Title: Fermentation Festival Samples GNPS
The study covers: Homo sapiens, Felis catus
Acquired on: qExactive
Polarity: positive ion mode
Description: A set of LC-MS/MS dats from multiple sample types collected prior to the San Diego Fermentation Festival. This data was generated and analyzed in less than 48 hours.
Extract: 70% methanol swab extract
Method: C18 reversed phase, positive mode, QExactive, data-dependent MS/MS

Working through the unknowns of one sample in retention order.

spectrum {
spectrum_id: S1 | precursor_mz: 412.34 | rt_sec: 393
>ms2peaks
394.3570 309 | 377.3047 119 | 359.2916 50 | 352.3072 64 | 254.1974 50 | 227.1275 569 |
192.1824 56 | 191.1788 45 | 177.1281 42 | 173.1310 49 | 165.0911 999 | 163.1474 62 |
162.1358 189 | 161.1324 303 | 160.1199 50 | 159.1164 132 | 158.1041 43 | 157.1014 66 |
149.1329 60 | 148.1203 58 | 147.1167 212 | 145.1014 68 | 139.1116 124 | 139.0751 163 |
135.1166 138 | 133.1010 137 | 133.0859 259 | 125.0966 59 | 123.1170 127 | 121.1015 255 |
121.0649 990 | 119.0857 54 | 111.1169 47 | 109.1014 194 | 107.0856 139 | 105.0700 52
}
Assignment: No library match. Formula: undetermined. By mass alone: 161.1324 C12H17+, 133.0859 C6H13O3+, 121.0649 C8H9O+. Often a marker: 133.0859 (polyethylene glycol unit); isomers are possible.

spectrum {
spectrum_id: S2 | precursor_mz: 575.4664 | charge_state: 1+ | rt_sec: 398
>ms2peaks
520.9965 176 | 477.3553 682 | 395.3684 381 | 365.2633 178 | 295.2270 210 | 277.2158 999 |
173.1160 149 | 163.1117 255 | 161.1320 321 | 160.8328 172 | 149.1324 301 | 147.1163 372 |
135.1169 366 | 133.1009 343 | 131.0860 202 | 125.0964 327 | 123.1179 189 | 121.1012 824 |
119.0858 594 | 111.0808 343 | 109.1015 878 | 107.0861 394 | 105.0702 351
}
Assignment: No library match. Formula: undetermined. By mass alone: 119.0858 C9H11+, 109.1015 C8H13+, 107.0861 C8H11+.

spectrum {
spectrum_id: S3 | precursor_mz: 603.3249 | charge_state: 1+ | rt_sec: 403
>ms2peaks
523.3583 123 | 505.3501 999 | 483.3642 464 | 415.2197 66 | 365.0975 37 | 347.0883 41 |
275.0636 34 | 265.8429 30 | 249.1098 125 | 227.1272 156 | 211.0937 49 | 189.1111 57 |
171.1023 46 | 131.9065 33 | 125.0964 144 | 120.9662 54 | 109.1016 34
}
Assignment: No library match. Formula: undetermined. By mass alone: 125.0964 C8H13O+.

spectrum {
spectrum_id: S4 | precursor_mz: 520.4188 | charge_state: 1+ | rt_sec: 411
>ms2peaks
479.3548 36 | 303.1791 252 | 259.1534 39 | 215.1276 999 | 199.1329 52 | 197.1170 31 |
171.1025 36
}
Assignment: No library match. Formula: undetermined.

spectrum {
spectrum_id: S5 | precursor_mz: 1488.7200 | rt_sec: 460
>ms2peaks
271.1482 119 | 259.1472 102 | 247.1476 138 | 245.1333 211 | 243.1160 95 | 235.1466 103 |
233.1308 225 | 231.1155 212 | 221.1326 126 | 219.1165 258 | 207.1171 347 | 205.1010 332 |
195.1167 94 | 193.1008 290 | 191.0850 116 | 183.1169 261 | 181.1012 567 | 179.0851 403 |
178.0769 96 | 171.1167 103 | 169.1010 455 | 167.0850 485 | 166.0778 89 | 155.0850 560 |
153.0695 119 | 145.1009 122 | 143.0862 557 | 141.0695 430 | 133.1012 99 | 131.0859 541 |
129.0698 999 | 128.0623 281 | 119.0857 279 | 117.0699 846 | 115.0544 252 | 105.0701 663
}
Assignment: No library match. Formula: undetermined. By mass alone: 129.0698 C10H9+, 117.0699 C9H9+, 105.0701 C8H9+.

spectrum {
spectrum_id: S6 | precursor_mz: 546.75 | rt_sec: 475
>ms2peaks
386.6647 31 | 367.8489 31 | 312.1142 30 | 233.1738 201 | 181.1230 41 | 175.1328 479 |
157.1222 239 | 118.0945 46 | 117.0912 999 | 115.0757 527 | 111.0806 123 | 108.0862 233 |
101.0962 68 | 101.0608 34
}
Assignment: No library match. Formula: undetermined. By mass alone: 157.1222 C9H17O2+, 117.0912 C6H13O2+, 115.0757 C6H11O2+.

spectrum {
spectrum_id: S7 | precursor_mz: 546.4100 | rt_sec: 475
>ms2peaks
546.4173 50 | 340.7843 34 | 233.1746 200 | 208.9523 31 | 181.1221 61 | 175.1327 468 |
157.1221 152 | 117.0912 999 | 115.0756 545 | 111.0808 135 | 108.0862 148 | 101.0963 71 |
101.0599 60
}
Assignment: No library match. Formula: undetermined. By mass alone: 157.1221 C9H17O2+, 117.0912 C6H13O2+, 115.0756 C6H11O2+.

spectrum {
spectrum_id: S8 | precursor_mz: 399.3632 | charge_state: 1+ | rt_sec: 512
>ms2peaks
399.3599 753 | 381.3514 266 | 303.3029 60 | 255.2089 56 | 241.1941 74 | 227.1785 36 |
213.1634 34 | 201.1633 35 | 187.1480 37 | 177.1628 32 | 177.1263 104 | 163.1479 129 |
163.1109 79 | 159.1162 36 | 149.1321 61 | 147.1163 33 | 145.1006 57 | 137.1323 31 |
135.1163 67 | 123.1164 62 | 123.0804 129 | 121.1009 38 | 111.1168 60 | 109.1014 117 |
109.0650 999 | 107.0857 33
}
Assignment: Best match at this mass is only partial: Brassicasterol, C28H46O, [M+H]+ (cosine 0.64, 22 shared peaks). Formula: undetermined. By mass alone: 163.1479 C12H19+, 123.0804 C8H11O+, 109.0650 C7H9O+.

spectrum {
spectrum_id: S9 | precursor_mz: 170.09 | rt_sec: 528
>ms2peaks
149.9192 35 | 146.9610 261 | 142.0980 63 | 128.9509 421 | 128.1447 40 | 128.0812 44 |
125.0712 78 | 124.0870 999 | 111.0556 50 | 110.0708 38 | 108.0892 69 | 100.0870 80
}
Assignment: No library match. Formula: undetermined. By mass alone: 100.0870 C4H10N3+.

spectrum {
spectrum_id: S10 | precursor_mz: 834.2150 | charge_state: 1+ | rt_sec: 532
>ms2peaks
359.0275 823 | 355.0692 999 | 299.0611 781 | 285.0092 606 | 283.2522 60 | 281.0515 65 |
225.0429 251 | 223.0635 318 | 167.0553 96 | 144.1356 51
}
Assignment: Reads as siloxane background ion.

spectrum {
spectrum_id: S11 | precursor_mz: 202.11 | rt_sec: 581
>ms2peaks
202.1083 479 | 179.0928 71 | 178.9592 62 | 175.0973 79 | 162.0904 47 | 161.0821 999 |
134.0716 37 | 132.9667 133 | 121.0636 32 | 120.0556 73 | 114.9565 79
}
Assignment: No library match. Formula: undetermined. By mass alone: 161.0821 C8H9N4+, 120.0556 C6H6N3+.

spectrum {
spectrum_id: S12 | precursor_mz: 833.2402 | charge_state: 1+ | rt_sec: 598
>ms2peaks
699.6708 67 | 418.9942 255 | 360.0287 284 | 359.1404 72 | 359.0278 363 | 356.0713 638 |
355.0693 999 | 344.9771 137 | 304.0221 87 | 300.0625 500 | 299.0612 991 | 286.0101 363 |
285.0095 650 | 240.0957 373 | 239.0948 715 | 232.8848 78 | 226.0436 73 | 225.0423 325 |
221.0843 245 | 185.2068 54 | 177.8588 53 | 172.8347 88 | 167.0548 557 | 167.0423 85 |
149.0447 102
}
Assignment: Reads as siloxane background ion.

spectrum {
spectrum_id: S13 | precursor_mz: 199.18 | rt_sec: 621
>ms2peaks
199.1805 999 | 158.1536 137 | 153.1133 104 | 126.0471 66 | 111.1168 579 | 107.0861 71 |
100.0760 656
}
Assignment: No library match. Formula: undetermined. By mass alone: 111.1168 C8H15+, 100.0760 C5H10NO+.

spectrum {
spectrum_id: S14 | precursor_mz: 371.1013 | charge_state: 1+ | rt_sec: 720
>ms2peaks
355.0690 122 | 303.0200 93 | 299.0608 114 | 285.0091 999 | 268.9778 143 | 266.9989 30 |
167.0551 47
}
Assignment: Reads as siloxane background ion.
